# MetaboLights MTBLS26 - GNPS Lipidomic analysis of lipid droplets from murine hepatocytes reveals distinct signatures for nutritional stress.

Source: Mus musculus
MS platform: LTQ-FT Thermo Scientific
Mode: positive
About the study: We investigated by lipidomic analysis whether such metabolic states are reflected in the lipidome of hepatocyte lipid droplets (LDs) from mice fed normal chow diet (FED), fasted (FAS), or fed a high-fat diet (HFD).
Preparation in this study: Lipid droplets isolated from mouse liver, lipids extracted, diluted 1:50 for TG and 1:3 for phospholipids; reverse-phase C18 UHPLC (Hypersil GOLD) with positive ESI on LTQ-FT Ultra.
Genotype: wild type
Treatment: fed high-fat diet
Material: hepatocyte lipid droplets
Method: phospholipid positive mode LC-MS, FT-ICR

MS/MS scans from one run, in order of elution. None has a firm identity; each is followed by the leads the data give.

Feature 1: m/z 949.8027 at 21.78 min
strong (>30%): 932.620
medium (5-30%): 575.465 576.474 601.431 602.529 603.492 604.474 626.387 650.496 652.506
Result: Ion formula probably C61H106NO6+. What was isolated is the M+1 isotope of that ion.

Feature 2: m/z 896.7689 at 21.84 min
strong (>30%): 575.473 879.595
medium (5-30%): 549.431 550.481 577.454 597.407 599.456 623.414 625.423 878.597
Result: Ion formula probably C57H102NO6+. Much of the strong signal is not assigned to this ion.

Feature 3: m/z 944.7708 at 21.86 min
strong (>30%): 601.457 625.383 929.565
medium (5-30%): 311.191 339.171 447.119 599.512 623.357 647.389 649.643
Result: Ion formula probably C59H103NNaO6+. Another ion of the same compound would help confirm this. Much of the strong signal is not assigned to this ion.

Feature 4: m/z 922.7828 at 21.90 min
strong (>30%): 575.469 [C36H63O5+] 576.454 577.453 904.653 905.636
medium (5-30%): 601.443 [C37H61O6+] 623.414 625.478 [C40H65O5+] 648.459 649.505
Result: Ion formula probably C59H104NO6+.

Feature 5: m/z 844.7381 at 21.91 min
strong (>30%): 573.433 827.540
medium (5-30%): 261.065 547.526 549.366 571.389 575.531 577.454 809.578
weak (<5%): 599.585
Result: Ion formula probably C53H98NO6+. A better scan would help confirm this. Much of the strong signal is not assigned to this ion.

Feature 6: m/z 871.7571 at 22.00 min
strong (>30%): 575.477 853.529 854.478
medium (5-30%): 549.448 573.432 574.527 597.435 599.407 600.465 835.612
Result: Ion formula probably C55H100NO6+. What was isolated is the M+1 isotope of that ion.

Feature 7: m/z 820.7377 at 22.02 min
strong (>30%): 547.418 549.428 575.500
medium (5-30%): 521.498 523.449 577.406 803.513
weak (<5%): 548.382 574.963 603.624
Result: Ion formula probably C51H98NO6+. Much of the strong signal is not assigned to this ion.

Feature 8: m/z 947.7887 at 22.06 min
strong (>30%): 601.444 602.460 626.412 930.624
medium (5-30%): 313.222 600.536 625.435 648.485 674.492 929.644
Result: Ion formula probably C61H104NO6+. What was isolated is the M+1 isotope of that ion.

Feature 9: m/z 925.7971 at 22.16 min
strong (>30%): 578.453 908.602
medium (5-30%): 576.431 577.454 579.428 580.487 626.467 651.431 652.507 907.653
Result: Ion formula probably C59H106NO6+. What was isolated is the M+1 isotope of that ion.

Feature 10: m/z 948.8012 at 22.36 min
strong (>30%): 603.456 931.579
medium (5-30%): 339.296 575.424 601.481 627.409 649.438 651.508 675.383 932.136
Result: Ion formula probably C61H106NO6+. Much of the strong signal is not assigned to this ion.

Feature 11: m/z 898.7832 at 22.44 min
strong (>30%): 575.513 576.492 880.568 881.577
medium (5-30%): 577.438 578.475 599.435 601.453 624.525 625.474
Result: Ion formula probably C57H104NO6+. Much of the strong signal is not assigned to this ion.

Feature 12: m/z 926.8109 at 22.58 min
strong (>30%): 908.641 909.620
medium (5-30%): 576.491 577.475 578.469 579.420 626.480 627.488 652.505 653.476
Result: Ion formula probably C59H108NO6+. A better scan would help confirm this. Much of the strong signal is not assigned to this ion.

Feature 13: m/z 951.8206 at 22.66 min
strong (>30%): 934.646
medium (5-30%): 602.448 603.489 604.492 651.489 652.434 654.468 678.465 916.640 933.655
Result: Ion formula probably C61H108NO6+. What was isolated is the M+1 isotope of that ion.

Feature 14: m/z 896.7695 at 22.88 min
strong (>30%): 551.469 [C34H63O5+] 575.469 [C36H63O5+] 577.496 [C40H65O2+] 623.437 879.610
medium (5-30%): 293.283 [C20H37O+] 311.239 [C22H31O+] 549.418 [C33H57O6+] 625.475 879.072
Result: Ion formula probably C57H102NO6+.

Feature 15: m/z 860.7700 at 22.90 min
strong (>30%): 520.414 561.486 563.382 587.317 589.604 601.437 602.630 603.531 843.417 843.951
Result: Ion formula probably C54H102NO6+. Much of the strong signal is not assigned to this ion.

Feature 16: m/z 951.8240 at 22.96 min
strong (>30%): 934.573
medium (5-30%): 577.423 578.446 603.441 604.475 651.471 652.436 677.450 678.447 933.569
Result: Ion formula probably C61H108NO6+. What was isolated is the M+1 isotope of that ion.

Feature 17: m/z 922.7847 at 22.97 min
strong (>30%): 577.442 [C35H61O6+] 905.602
medium (5-30%): 293.126 311.065 575.391 649.353
weak (<5%): 212.987 603.521 623.727 625.469
Result: Ion formula probably C59H104NO6+.

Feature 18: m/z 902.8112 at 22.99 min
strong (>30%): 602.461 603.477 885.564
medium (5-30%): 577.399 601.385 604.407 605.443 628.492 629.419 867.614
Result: Ion formula probably C57H108NO6+. A better scan would help confirm this. Much of the strong signal is not assigned to this ion.

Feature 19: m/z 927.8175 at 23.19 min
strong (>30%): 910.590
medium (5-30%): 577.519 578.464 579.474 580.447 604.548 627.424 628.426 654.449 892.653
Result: Ion formula probably C59H108NO6+. What was isolated is the M+1 isotope of that ion.

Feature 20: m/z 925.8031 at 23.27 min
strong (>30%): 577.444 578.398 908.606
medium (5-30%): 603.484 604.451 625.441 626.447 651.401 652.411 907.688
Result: Ion formula probably C59H106NO6+. What was isolated is the M+1 isotope of that ion.

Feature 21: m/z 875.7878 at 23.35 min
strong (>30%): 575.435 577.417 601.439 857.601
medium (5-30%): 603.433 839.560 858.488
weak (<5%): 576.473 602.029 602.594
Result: Ion formula probably C54H103N2O6+. Another ion of the same compound would help confirm this. Much of the strong signal is not assigned to this ion.

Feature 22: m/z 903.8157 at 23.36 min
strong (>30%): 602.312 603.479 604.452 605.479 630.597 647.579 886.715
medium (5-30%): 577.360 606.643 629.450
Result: Ion formula probably C57H108NO6+. What was isolated is the M+1 isotope of that ion.

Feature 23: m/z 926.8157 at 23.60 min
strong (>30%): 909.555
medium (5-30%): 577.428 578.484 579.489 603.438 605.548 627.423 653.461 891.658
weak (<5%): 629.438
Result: Ion formula probably C59H108NO6+. Much of the strong signal is not assigned to this ion.

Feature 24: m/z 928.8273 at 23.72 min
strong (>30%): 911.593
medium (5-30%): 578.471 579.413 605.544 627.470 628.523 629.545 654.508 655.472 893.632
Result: Ion formula probably C59H110NO6+. Much of the strong signal is not assigned to this ion.

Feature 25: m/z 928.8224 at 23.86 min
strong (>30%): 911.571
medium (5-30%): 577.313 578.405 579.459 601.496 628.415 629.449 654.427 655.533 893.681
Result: Ion formula probably C59H108NO6+. What was isolated is the M+2 isotope of that ion.

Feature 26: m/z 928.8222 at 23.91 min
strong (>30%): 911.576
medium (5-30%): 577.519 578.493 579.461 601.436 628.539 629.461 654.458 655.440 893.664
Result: Ion formula probably C59H108NO6+. What was isolated is the M+2 isotope of that ion.

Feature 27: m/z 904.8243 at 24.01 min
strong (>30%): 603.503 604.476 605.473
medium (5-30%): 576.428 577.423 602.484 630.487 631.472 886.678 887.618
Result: Ion formula probably C57H108NO6+. What was isolated is the M+2 isotope of that ion.

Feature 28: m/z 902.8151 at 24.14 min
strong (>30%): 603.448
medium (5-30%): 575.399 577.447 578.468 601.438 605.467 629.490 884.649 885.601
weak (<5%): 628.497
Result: Ion formula C57H108NO6+; adduct and structure open. Much of the strong signal is not assigned to this ion.

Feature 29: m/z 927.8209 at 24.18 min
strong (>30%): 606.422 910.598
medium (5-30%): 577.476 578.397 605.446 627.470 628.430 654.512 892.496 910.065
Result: Ion formula probably C59H108NO6+. What was isolated is the M+1 isotope of that ion.

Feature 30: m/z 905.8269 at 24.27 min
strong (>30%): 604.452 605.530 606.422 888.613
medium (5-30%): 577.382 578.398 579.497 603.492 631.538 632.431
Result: Ion formula probably C56H109N2O6+. Another ion of the same compound would help confirm this. Much of the strong signal is not assigned to this ion.

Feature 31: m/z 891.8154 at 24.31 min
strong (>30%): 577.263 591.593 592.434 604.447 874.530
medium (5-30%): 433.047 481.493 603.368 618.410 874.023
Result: Ion formula probably C55H107N2O6+. Another ion of the same compound would help confirm this. Much of the strong signal is not assigned to this ion.

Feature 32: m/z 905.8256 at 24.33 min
strong (>30%): 604.479 605.504 606.496 888.428
medium (5-30%): 577.552 [C38H73O3+] 578.488 603.495 631.520 632.561 [C40H74NO4+] 888.980
Result: Ion formula probably C56H109N2O6+. Another ion of the same compound would help confirm this.

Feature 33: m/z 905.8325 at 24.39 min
strong (>30%): 604.540 605.510 [C38H69O5+] 606.515 [C37H68NO5+] 888.631
medium (5-30%): 577.504 603.388 630.470 631.468 632.443 887.442
Result: Ion formula probably C56H109N2O6+. Another ion of the same compound would help confirm this.

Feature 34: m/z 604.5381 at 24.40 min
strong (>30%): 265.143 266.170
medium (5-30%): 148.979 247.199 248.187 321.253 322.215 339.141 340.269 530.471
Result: Ion formula probably C39H71O4+. What was isolated is the M+1 isotope of that ion.
